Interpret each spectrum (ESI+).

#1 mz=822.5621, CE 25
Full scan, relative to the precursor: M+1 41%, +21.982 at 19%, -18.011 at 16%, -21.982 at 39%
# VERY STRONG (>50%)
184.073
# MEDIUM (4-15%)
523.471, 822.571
Likely the lipid PC 38:6;O (C46H80NO9P, [M+H]+). Eluted at 6.4 min.
Peak formulas, by exact mass: 822.571 C46H81NO9P+ precursor; 523.471 C33H63O4+; 184.073 C5H15NO4P+

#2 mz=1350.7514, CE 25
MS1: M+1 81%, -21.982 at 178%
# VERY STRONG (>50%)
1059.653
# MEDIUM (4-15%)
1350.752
Tentatively GM2 d20:1/12:0, CCCCCCCCCCCCCCCC=CC(O)C(COC1OC(CO)C(OC2OC(CO)C(OC3OC(CO)C(O)C(O)C3NC(C)=O)C(OC3(C(=O)O)CC(O)C(NC(C)=O)C(C(O)C(O)CO)O3)C2O)C(O)C1O)NC(=O)CCCCCCCCCCC or a related isomer (C63H113N3O26, [M+Na]+). Likely class: Sphingolipids. Another ion of the same compound would help confirm this. Eluted at 6.2 min.

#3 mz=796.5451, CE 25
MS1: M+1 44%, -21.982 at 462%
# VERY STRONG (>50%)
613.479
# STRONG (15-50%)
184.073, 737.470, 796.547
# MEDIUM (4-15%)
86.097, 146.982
Best ion formula, uncertain: C42H80NNaO9P+. Another ion of the same compound would help confirm this. Eluted at 7.2 min.

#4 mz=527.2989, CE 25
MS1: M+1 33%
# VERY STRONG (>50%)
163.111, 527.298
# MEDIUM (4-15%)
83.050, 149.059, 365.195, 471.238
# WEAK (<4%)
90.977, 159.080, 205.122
Ion C31H43O7+, likely [M+H]+ of C31H42O7; structure open. Eluted at 6.6 min.
Peak formulas, by exact mass: 527.298 C31H43O7+ precursor; 471.238 C27H35O7+; 365.195 C20H29O6+; 205.122 C13H17O2+; 163.111 C11H15O+; 159.080 C11H11O+; 149.059 C9H9O2+; 83.050 C5H7O+
Candidates, with the chance of each: CC(C)(C)c1cc(CCC(=O)OCC2(COC(=O)CCc3ccc(O)c(C(C)(C)C)c3)COC2)ccc1O as [M+H]+ (in silico): 0.17; CC(C)(C)c1cc(CCC(=O)OCC(CO)(CO)COC(=O)CCc2ccc(O)c(C(C)(C)C)c2)ccc1O as [M+H-H2O]+: 0.10; none of these: 0.73

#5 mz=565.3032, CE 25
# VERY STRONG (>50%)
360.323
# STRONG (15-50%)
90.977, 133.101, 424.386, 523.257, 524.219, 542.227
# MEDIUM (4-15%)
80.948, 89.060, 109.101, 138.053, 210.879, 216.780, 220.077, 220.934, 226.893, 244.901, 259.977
Mass differences fit C3H6 to 523.257. Fragments with one fitting formula: 133.101 C10H13+, 89.060 C4H9O2+. Candidate ion formulas, none certain: C27H49O10S+ (44% of fragment height). Eluted at 6.3 min.

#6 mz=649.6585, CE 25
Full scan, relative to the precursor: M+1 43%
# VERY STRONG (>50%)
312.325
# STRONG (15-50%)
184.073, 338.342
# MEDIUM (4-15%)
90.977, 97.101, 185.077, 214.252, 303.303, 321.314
Best ion formula, uncertain: C42H85N2O2+. Eluted at 6.2 min.
Peak formulas, by exact mass: 338.342 C22H44NO+; 312.325 C20H42NO+; 97.101 C7H13+

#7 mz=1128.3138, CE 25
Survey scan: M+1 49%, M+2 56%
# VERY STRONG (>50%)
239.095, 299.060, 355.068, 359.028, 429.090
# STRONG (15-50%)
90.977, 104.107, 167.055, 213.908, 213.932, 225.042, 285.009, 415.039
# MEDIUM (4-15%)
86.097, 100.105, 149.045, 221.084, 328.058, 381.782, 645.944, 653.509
Reads as siloxane background ion. Eluted at 6.8 min.

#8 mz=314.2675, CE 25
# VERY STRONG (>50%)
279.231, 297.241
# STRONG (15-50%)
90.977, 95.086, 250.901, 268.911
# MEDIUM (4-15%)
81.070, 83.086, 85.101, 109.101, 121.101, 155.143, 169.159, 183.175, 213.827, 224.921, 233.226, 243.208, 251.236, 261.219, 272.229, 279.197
Mass differences fit NH3 to 297.241, H2O + NH3 to 279.231. Fragments with one fitting formula: 169.159 C11H21O+, 109.101 C8H13+, 95.086 C7H11+, 85.101 C6H13+, 83.086 C6H11+, 81.070 C6H9+. Eluted at 6.3 min.

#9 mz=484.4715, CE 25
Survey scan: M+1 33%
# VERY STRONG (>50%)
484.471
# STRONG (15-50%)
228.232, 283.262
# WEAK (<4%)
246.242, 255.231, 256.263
Best ion formula, uncertain: C30H62NO3+. Eluted at 6.5 min.
Peak formulas, by exact mass: 484.471 C30H62NO3+ precursor; 283.262 C18H35O2+; 256.263 C16H34NO+; 255.231 C16H31O2+; 246.242 C14H32NO2+; 228.232 C14H30NO+

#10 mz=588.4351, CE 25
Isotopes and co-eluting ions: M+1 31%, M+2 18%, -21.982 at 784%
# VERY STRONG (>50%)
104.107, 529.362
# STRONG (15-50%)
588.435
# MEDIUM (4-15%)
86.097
Likely the lipid LPC O-22:0 (C30H64NO6P, [M+Na]+). Eluted at 6.8 min.
Peak formulas, by exact mass: 588.435 C30H64NNaO6P+ precursor; 529.362 C27H55NaO6P+; 104.107 C5H14NO+; 86.097 C5H12N+

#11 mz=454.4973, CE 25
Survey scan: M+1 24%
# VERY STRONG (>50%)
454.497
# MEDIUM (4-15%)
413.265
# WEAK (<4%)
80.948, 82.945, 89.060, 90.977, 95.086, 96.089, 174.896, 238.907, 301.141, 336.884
Best ion formula, uncertain: C30H64NO+. The call may need more than this one scan. Eluted at 7.2 min.

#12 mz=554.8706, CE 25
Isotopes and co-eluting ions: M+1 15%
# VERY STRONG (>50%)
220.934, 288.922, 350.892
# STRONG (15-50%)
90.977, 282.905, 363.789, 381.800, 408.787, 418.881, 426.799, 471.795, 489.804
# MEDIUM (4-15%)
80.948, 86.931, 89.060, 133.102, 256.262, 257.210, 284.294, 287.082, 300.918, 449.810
Reads as inorganic or metal-containing ion. Eluted at 6.8 min.

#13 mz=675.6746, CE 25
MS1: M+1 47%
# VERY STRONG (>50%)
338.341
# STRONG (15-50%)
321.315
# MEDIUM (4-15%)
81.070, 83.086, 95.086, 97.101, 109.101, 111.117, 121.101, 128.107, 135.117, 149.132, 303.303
Ion formula C44H87N2O2+; adduct and structure open. Eluted at 6.3 min.

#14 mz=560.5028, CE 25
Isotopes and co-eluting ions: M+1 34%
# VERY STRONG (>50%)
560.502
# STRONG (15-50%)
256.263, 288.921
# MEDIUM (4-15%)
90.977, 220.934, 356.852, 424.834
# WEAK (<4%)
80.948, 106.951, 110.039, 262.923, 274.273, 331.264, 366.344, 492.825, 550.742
Best ion formula, uncertain: C36H66NO3+. Eluted at 6.9 min.

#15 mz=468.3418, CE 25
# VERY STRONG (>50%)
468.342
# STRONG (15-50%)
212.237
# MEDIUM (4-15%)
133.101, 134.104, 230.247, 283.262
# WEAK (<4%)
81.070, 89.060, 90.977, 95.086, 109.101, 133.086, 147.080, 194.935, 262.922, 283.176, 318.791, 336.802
Candidate ion formulas, none certain: C25H46N3O5+ (64% of fragment height). Top candidate: [M+H]+ of C25H45N3O5. If C25H46N3O5+: fragments: 230.247 C14H32NO+, 212.237 C14H30N+, 147.080 C10H11O+, 133.101 C10H13+, 109.101 C8H13+, 95.086 C7H11+, 81.070 C6H9+. The spectrum may be mixed. Eluted at 7.1 min.

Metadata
Organism or sample type: Homo sapiens
Mass spectrometer: ABI Sciex 6600 TripleTOF
Strain: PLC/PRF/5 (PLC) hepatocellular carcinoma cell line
Genotype: wild type
Material: Cultured cells
This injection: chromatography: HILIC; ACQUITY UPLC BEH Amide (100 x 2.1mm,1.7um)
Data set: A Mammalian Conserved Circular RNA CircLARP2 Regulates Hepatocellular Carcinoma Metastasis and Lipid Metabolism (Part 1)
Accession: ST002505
